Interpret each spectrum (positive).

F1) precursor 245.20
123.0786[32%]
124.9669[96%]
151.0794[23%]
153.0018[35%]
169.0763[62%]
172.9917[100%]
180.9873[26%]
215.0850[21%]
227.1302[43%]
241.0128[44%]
Likely inorganic or metal-containing ion. A better scan would help confirm this. Confidence 0.78. It comes off at 347 s.

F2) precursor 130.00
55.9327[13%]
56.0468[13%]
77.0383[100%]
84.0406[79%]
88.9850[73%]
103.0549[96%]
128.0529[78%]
Likely inorganic or metal-containing ion. A better scan would help confirm this. Confidence 0.78. It comes off at 346 s.

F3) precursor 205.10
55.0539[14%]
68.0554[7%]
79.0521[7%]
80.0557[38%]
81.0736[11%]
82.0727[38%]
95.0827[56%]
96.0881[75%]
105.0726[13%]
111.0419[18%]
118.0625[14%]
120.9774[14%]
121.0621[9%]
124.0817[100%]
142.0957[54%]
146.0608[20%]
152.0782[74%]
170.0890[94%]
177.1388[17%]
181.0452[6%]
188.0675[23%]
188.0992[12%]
Likely inorganic or metal-containing ion. A better scan would help confirm this. Confidence 0.78. It comes off at 346 s.

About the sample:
Organism: Mus musculus
Instrument: ABI Sciex 5600 TripleTOF
Preparation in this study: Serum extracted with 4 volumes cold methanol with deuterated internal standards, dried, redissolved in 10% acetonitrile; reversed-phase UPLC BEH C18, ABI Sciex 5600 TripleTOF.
Sample: treatment: none (chow diet); genotype: wild type; material: serum; chromatography: Reversed phase; ACQUITY UPLC BEH C18 (100 x 2.1mm,1.7um)
Project: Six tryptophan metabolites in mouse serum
